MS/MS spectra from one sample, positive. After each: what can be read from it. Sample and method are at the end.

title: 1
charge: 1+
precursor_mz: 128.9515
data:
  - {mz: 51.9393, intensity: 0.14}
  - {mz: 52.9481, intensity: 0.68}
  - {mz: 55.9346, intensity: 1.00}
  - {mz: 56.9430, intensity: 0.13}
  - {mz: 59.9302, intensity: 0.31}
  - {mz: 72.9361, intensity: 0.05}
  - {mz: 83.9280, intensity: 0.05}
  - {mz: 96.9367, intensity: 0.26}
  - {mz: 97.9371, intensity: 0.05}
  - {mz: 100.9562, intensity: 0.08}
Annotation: Reads as inorganic or metal-containing ion. (p = 0.80).

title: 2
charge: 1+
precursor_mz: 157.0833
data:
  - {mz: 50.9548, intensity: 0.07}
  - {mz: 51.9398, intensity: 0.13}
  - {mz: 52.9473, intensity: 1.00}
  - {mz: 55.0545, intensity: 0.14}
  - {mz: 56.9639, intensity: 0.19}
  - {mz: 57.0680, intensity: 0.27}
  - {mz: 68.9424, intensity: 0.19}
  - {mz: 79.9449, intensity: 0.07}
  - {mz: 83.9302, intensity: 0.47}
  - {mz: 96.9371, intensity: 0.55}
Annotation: Reads as inorganic or metal-containing ion. (p = 0.80).

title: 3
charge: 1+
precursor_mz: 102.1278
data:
  - {mz: 41.0395, intensity: 0.12}
  - {mz: 44.0507, intensity: 0.08}
  - {mz: 46.0289, intensity: 0.04}
  - {mz: 46.0653, intensity: 0.56, ion: "C2H8N+ loss of C4H8"}
  - {mz: 57.0700, intensity: 0.07, ion: "C4H9+ loss of C2H7N"}
  - {mz: 58.0657, intensity: 1.00, ion: "C3H8N+ loss of C3H8"}
  - {mz: 72.0812, intensity: 0.29, ion: "C4H10N+ loss of C2H6"}
  - {mz: 73.9357, intensity: 0.06}
  - {mz: 74.0968, intensity: 0.50, ion: "C4H12N+ loss of C2H4"}
  - {mz: 102.1281, intensity: 0.69, ion: "C6H16N+ (precursor)"}
Annotation: Likely Triethylamine, CCN(CC)CC (C6H15N, [M+H]+). Likely class: Organonitrogen compounds. (p = 0.80).
Structure candidates for C6H15N [M+H]+, most likely first: Triethylamine, CCN(CC)CC: 0.80; something else: 0.20

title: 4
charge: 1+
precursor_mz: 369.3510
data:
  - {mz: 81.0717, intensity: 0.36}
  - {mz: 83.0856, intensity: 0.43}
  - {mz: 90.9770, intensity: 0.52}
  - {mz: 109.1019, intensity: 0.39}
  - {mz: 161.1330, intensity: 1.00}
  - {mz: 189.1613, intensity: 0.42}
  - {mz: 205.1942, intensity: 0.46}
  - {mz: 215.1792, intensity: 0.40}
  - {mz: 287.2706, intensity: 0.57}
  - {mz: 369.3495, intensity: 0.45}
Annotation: [M+H-H2O]+ of C27H46O; probably Cholesterol, CC(C)CCCC(C)C1CCC2C3CC=C4CC(O)CCC4(C)C3CCC12C or a near isomer.

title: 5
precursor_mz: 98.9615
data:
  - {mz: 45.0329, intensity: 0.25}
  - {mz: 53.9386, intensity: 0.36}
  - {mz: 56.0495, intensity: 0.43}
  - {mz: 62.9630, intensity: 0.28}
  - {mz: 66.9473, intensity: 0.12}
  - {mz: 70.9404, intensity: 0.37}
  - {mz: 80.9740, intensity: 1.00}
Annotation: Reads as inorganic or metal-containing ion. (p = 0.80).

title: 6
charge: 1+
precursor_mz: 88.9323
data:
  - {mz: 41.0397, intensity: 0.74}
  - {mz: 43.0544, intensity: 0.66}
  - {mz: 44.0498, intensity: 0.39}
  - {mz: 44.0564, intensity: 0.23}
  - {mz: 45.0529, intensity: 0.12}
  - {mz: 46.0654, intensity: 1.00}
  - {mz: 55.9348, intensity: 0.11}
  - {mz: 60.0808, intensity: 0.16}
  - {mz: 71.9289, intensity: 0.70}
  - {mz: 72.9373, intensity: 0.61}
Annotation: Likely iron adduct ion: FeHO2+. (p = 0.97).

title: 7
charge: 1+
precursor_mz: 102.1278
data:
  - {mz: 41.0381, intensity: 0.04, ion: "C3H5+ loss of C3H11N"}
  - {mz: 44.0500, intensity: 0.13, ion: "C2H6N+ loss of C4H10"}
  - {mz: 46.0291, intensity: 0.05}
  - {mz: 46.0652, intensity: 0.81, ion: "C2H8N+ loss of C4H8"}
  - {mz: 57.0704, intensity: 0.13, ion: "C4H9+ loss of C2H7N"}
  - {mz: 58.0653, intensity: 1.00, ion: "C3H8N+ loss of C3H8"}
  - {mz: 72.0802, intensity: 0.15, ion: "C4H10N+ loss of C2H6"}
  - {mz: 74.0962, intensity: 0.74, ion: "C4H12N+ loss of C2H4"}
  - {mz: 83.9298, intensity: 0.04}
  - {mz: 102.1275, intensity: 0.77, ion: "C6H16N+ (precursor)"}
Annotation: Likely Triethylamine, CCN(CC)CC (C6H15N, [M+H]+). Likely class: Organonitrogen compounds. (p = 0.80).
Structure candidates for C6H15N [M+H]+, most likely first: Triethylamine, CCN(CC)CC: 0.80; something else: 0.20

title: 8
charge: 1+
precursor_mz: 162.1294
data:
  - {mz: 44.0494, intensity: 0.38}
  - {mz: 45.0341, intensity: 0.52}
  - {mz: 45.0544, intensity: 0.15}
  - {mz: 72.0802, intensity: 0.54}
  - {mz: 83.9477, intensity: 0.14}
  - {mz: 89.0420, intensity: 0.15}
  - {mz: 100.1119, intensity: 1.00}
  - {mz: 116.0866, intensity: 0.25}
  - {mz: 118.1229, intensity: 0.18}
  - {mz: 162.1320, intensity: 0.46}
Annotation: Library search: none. No confident formula. Mass differences fit C2H6O to 116.0866. Fragments with one fitting formula: 100.1119 C6H14N+, 72.0802 C4H10N+, 44.0494 C2H6N+.

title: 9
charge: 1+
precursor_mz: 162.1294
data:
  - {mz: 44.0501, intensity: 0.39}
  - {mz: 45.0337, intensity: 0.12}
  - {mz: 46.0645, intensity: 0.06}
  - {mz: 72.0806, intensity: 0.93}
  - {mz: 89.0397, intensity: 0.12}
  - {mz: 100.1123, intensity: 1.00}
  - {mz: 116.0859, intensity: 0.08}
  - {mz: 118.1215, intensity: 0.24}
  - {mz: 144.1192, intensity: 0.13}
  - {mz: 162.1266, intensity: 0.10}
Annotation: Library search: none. No confident formula. Mass differences fit H2O to 144.1192. Fragments with one fitting formula: 100.1123 C6H14N+, 72.0806 C4H10N+, 46.0645 C2H8N+, 44.0501 C2H6N+.

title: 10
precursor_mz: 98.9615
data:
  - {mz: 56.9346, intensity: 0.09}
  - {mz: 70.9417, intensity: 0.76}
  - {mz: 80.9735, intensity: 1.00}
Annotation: Reads as inorganic or metal-containing ion. (p = 0.80).

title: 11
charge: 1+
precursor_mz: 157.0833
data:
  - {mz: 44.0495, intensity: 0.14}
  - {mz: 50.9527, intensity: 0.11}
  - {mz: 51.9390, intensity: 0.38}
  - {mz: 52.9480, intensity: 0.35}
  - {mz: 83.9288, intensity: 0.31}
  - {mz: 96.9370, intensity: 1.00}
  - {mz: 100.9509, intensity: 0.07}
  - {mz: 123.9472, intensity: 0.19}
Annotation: Reads as inorganic or metal-containing ion. (p = 0.80).

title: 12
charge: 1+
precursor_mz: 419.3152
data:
  - {mz: 43.0550, intensity: 0.18, ion: "C3H7+"}
  - {mz: 57.0696, intensity: 0.29, ion: "C4H9+"}
  - {mz: 64.9780, intensity: 0.07}
  - {mz: 71.0857, intensity: 1.00, ion: "C5H11+"}
  - {mz: 72.0876, intensity: 0.07}
  - {mz: 85.1016, intensity: 0.31, ion: "C6H13+"}
  - {mz: 90.9770, intensity: 0.09}
  - {mz: 149.0231, intensity: 0.41, ion: "C8H5O3+"}
  - {mz: 150.0238, intensity: 0.10}
  - {mz: 343.2754, intensity: 0.11}
Annotation: Tentative composition C26H43O4+. The call may need more than this one scan. (p = 0.74).

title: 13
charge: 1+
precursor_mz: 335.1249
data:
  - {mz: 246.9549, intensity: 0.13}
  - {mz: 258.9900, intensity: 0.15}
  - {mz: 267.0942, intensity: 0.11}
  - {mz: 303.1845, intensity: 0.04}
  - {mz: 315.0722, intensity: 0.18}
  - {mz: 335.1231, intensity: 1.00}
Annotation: Tentative composition C19H20NaO4+.

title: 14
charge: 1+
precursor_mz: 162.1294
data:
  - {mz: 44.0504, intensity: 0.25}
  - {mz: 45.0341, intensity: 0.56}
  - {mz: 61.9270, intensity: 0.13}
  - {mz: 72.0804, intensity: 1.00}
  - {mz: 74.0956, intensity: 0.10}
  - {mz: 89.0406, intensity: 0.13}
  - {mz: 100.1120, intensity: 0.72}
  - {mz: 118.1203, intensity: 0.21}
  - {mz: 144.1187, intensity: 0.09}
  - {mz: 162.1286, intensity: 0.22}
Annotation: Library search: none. No confident formula. Fragments with one fitting formula: 100.1120 C6H14N+, 74.0956 C4H12N+, 72.0804 C4H10N+, 44.0504 C2H6N+.

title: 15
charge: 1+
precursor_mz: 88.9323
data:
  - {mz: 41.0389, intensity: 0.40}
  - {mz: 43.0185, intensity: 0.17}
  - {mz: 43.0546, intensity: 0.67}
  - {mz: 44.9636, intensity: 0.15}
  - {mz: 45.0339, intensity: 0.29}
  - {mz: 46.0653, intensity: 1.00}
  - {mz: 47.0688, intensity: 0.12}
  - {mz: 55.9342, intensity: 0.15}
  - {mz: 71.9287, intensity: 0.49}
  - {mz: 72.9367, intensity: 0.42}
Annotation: Likely iron adduct ion: FeHO2+. (p = 0.97).

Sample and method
Sample origin: Homo sapiens
Mass spectrometer: 6545 Q-TOF LC/MS
Study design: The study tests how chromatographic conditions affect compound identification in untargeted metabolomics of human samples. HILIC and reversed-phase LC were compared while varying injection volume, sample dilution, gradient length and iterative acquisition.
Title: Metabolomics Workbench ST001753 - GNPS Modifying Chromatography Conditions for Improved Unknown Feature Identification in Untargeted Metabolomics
Keywords: GNPS
